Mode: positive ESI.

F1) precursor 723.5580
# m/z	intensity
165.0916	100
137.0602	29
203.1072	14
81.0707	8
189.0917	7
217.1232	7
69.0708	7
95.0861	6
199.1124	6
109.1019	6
Small ions: 109.1019 C8H13+, 95.0861 C7H11+, 81.0707 C6H9+, 69.0708 C5H9+. Elutes at 545 s.

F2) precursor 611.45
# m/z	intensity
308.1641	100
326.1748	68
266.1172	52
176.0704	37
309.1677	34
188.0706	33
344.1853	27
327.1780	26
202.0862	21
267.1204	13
C38H60NO5+; most likely C38H59NO5 as [M+H]+. No structure assigned. Likely class: Quinolines and derivatives. What was isolated is the M+1 isotope of that ion. Elutes at 548 s.

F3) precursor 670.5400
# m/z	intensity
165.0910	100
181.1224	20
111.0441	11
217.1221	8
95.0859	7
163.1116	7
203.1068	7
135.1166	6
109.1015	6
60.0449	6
Small ions: 135.1166 C10H15+, 109.1015 C8H13+, 95.0859 C7H11+, 60.0449 C2H6NO+. Elutes at 565 s.

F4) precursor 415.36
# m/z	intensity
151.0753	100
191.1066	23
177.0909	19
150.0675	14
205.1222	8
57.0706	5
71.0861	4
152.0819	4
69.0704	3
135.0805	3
Small ions: 57.0706 C4H9+. Elutes at 563 s.

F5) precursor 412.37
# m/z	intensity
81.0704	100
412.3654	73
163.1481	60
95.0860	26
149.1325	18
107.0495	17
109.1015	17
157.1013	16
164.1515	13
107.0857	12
Small ions: 163.1481 C12H19+, 157.1013 C12H13+, 149.1325 C11H17+, 109.1015 C8H13+, 107.0857 C8H11+, 107.0495 C7H7O+, 95.0860 C7H11+, 81.0704 C6H9+. Elutes at 556 s.

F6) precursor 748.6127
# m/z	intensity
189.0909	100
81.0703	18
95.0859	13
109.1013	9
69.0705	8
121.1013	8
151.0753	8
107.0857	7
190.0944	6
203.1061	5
Small ions: 109.1013 C8H13+, 107.0857 C8H11+, 95.0859 C7H11+, 81.0703 C6H9+, 69.0705 C5H9+. Elutes at 553 s.

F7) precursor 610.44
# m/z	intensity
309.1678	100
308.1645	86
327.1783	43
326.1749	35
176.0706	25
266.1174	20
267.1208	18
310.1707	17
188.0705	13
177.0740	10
Best ion formula, uncertain: C38H58NO5+. What was isolated is the M+2 isotope of that ion. Elutes at 556 s.

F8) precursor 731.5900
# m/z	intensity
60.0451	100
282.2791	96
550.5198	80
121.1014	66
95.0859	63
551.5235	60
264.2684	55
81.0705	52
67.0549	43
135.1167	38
Small ions: 135.1167 C10H15+, 95.0859 C7H11+, 81.0705 C6H9+, 67.0549 C5H7+, 60.0451 C2H6NO+. Elutes at 564 s.

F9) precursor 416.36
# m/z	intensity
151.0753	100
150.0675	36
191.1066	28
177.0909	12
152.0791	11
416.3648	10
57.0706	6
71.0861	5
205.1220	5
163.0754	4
The ion is C28H47O2+. What was isolated is the M+1 isotope of that ion. Elutes at 560 s.

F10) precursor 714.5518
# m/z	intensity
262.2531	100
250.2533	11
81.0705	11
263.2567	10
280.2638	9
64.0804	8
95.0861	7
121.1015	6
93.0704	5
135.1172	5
Small ions: 95.0861 C7H11+, 81.0705 C6H9+. Elutes at 538 s.

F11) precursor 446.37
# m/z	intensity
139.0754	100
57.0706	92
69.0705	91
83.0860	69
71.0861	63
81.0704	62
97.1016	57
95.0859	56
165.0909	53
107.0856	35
Small ions: 107.0856 C8H11+, 97.1016 C7H13+, 95.0859 C7H11+, 83.0860 C6H11+, 81.0704 C6H9+, 71.0861 C5H11+, 69.0705 C5H9+, 57.0706 C4H9+. Elutes at 538 s.

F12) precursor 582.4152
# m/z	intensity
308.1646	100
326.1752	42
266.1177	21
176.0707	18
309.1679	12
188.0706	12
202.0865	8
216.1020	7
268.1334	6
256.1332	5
Unknown. Elutes at 560 s.

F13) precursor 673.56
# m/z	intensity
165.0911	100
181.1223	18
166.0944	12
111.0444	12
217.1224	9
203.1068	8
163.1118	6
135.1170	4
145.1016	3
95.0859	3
Small ions: 111.0444 C6H7O2+. Elutes at 564 s.

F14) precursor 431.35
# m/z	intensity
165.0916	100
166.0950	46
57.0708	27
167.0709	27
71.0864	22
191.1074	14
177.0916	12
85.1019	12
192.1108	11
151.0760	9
Small ions: 85.1019 C6H13+, 71.0864 C5H11+, 57.0708 C4H9+. Elutes at 541 s.

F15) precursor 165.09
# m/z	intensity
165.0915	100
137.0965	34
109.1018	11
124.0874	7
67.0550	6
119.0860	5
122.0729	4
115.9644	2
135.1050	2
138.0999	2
Small ions: 137.0965 C9H13O+, 119.0860 C9H11+, 109.1018 C8H13+, 67.0550 C5H7+. Elutes at 542 s.

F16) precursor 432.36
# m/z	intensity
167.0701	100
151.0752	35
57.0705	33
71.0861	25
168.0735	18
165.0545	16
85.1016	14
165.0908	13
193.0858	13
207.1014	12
Small ions: 85.1016 C6H13+, 71.0861 C5H11+, 57.0705 C4H9+. Elutes at 548 s.

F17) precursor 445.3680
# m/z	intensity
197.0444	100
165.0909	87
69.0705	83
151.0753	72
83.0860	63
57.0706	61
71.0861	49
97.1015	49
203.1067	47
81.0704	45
Small ions: 97.1015 C7H13+, 83.0860 C6H11+, 81.0704 C6H9+, 71.0861 C5H11+, 69.0705 C5H9+, 57.0706 C4H9+. Elutes at 552 s.

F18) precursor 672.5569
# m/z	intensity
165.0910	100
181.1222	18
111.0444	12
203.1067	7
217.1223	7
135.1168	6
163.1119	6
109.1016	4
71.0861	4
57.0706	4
Small ions: 135.1168 C10H15+, 111.0444 C6H7O2+. Elutes at 563 s.

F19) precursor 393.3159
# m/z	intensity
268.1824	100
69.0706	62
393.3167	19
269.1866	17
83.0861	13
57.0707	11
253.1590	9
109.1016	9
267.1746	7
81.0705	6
Small ions: 109.1016 C8H13+, 83.0861 C6H11+, 81.0705 C6H9+, 69.0706 C5H9+, 57.0707 C4H9+. Elutes at 538 s.

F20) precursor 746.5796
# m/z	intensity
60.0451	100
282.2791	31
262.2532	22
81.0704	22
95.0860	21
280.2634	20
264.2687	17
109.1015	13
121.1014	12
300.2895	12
Small ions: 109.1015 C8H13+, 95.0860 C7H11+, 81.0704 C6H9+, 60.0451 C2H6NO+. Elutes at 537 s.

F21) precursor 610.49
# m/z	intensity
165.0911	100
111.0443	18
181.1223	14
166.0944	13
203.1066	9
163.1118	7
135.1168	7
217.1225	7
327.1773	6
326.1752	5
Small ions: 135.1168 C10H15+, 111.0443 C6H7O2+. Elutes at 564 s.

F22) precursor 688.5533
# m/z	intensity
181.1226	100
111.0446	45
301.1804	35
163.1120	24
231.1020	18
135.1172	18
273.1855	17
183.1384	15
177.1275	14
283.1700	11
Small ions: 135.1172 C10H15+, 111.0446 C6H7O2+. Elutes at 544 s.

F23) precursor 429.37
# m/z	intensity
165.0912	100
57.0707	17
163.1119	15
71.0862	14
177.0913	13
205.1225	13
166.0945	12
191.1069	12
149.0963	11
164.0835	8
Small ions: 71.0862 C5H11+, 57.0707 C4H9+. Elutes at 550 s.

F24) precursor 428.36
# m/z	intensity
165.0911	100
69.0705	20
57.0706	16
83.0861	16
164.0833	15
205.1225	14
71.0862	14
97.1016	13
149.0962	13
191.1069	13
C29H47O2+; most likely C29H46O2 as [M+H]+. No structure assigned. What was isolated is the M+1 isotope of that ion. Elutes at 555 s.

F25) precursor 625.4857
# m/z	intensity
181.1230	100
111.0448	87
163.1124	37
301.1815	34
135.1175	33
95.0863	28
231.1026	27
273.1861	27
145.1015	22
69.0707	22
Small ions: 163.1124 C11H15O+, 145.1015 C11H13+, 135.1175 C10H15+, 111.0448 C6H7O2+, 95.0863 C7H11+, 69.0707 C5H9+. Elutes at 544 s.

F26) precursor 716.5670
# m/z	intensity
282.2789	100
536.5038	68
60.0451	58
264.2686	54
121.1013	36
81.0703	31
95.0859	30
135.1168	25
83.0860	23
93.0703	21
Small ions: 135.1168 C10H15+, 95.0859 C7H11+, 93.0703 C7H9+, 83.0860 C6H11+, 81.0703 C6H9+, 60.0451 C2H6NO+. Elutes at 550 s.

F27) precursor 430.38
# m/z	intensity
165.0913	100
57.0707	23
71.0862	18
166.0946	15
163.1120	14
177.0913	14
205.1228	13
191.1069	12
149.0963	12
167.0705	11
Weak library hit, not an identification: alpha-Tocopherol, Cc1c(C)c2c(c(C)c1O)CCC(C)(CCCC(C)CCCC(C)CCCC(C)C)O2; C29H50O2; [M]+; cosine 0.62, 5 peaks. Small ions: 71.0862 C5H11+, 57.0707 C4H9+. Elutes at 553 s.

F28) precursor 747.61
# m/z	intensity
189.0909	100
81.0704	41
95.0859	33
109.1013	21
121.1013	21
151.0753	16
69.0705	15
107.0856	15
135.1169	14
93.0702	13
Small ions: 135.1169 C10H15+, 109.1013 C8H13+, 107.0856 C8H11+, 95.0859 C7H11+, 93.0702 C7H9+, 81.0704 C6H9+, 69.0705 C5H9+. Elutes at 554 s.

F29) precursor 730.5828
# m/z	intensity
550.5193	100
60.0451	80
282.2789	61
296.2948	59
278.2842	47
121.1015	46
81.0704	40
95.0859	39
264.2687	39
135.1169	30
Small ions: 135.1169 C10H15+, 95.0859 C7H11+, 81.0704 C6H9+, 60.0451 C2H6NO+. Elutes at 559 s.

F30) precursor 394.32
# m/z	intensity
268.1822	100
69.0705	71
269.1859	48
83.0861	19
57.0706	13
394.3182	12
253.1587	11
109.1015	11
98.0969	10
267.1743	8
Small ions: 109.1015 C8H13+, 98.0969 C6H12N+, 83.0861 C6H11+, 69.0705 C5H9+, 57.0706 C4H9+. Elutes at 539 s.

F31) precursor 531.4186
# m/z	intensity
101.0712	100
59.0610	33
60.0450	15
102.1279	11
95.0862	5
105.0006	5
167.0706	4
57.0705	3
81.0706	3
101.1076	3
Small ions: 102.1279 C6H16N+, 101.0712 C4H9N2O+, 95.0862 C7H11+, 60.0450 C2H6NO+, 59.0610 C2H7N2+. Elutes at 549 s.

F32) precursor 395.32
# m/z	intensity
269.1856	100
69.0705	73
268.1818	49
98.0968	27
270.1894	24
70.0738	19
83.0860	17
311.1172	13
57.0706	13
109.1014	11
Small ions: 109.1014 C8H13+, 98.0968 C6H12N+, 83.0860 C6H11+, 69.0705 C5H9+, 57.0706 C4H9+. Elutes at 539 s.

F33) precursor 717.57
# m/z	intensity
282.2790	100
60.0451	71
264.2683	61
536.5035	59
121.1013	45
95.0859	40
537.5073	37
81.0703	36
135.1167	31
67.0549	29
Small ions: 135.1167 C10H15+, 95.0859 C7H11+, 81.0703 C6H9+, 67.0549 C5H7+, 60.0451 C2H6NO+. Elutes at 554 s.

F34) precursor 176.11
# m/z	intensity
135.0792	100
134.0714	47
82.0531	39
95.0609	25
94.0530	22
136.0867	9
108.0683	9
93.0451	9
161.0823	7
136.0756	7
Not annotated. Elutes at 556 s.

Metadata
Sample origin: Euphorbiaceae
Acquired on: Q-Exactive Plus
Study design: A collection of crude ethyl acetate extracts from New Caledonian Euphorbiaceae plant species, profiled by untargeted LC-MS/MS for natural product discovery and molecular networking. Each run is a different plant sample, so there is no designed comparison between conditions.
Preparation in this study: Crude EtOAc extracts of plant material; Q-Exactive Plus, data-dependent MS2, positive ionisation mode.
Setting: New Caledonia
Extract: ethyl acetate
Material: plant crude extract
Method: Q-Exactive Plus, ddMS2, positive mode
Data set: New Caledonian Euphorbiaceae part1
Repository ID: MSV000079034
